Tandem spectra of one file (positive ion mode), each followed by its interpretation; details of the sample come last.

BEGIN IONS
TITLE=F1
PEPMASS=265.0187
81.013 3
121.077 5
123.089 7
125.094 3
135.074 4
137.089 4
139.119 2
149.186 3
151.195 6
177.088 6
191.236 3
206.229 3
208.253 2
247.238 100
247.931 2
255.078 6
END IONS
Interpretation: Reads as inorganic or metal-containing ion. A better scan would help confirm this. Eluted at 3346 s.

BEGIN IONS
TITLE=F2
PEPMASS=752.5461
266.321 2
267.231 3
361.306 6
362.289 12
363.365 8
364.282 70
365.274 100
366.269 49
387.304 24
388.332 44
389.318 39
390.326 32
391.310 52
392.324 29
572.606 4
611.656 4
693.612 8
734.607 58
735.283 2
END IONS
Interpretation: Best ion formula, uncertain: C43H77NO7P+. The selected precursor is its M+2 isotope peak. Eluted at 3348 s.

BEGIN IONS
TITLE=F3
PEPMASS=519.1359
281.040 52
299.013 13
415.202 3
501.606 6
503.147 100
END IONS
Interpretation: Reads as siloxane background ion. A better scan would help confirm this. Eluted at 3350 s.

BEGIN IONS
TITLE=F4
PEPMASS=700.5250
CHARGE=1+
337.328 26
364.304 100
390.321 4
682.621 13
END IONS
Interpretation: Composition C39H75NO7P+; not identified further. A better scan would help confirm this. Eluted at 3351 s.

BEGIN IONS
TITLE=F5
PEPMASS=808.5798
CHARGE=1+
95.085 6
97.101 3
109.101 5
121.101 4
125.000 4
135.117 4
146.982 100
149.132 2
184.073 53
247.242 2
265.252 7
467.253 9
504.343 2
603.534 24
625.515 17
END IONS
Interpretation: A weak lead: PC 36:2, C44H84NO8P, [M+Na]+. A better scan would help confirm this. Eluted at 3372 s.
Peaks: 467.253 = C23H41NaO6P+; 265.252 = C18H33O+; 146.982 = C2H5NaO4P+; 121.101 = C9H13+; 109.101 = C8H13+; 95.085 = C7H11+

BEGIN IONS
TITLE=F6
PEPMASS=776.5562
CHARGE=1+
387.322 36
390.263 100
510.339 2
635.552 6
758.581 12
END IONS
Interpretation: A weak lead: PE 40:5, C45H80NO8P, [M+H-H2O]+. A better scan would help confirm this. Eluted at 3375 s.
Peaks: 635.552 = C40H76O3P+; 390.263 = C23H36NO4+

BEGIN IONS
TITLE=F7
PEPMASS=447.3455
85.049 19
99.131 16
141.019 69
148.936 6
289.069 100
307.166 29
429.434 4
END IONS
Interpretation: Best ion formula, uncertain: C28H47O4+. A better scan would help confirm this. Much of the strong signal is not assigned to this ion. Eluted at 3393 s.

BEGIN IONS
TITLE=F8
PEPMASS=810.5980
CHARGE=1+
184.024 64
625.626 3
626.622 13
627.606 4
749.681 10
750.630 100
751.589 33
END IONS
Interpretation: Best ion formula, uncertain: C46H85NO8P+. Eluted at 3394 s.
Peaks: 751.589 = C44H82NO6P+•; 627.606 = C43H79O2+; 626.622 = C43H80NO+; 184.024 = C7H6NO5+

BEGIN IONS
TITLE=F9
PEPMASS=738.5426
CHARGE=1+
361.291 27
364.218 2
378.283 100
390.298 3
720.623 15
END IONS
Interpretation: Best ion formula, uncertain: C42H77NO7P+. A better scan would help confirm this. Eluted at 3395 s.

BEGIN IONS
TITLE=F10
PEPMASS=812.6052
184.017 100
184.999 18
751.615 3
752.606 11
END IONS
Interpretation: Best ion formula, uncertain: C46H85NO8P+. The selected precursor is its M+2 isotope peak. Eluted at 3400 s.

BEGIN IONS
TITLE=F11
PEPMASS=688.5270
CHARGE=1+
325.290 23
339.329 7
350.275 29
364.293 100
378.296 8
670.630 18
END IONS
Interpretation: Composition C38H75NO7P+; not identified further. A better scan would help confirm this. Much of the strong signal is not assigned to this ion. Eluted at 3402 s.

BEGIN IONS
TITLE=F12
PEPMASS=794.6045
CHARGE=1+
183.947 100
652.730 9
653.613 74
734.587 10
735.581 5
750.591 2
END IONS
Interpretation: Best ion formula, uncertain: C46H85NO7P+. Much of the strong signal is not assigned to this ion. Eluted at 3418 s.

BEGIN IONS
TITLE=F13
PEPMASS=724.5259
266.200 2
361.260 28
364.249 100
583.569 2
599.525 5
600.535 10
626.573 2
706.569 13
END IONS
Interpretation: Composition C41H75NO7P+; not identified further. Class: Glycerophospholipids. A better scan would help confirm this. Eluted at 3438 s.
Peaks: 600.535 = C39H70NO3+; 364.249 = C21H34NO4+; 361.260 = C22H35NO3+•

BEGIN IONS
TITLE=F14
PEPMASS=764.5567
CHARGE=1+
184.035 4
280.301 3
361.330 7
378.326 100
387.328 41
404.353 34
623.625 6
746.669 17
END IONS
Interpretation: Composition C44H79NO7P+; not identified further. Class: Glycerophospholipids. A better scan would help confirm this. Eluted at 3439 s.
Peaks: 404.353 = C26H46NO2+; 361.330 = C21H45O4+

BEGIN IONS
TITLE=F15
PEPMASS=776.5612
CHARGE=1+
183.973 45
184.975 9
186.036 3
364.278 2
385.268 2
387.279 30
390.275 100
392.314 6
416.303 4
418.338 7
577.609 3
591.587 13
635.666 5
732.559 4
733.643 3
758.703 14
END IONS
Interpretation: Best ion formula, uncertain: C45H79NO7P+. A better scan would help confirm this. Eluted at 3440 s.
Peaks: 591.587 = C43H75+; 392.314 = C24H42NO3+; 390.275 = C20H41NO4P+

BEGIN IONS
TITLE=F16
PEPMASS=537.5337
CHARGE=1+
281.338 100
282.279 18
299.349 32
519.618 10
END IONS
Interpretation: Composition C34H69N2O2+; not identified further. A better scan would help confirm this. Much of the strong signal is not assigned to this ion. Eluted at 3450 s.

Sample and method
Organism or sample type: Homo sapiens
Acquired on: LTQ Orbitrap Velos
Run details: time: 7 hours; treatment: MERS-CoV expressing RFP infection; material: Calu-3 2B4 cells; method: lipidomics, positive mode
Data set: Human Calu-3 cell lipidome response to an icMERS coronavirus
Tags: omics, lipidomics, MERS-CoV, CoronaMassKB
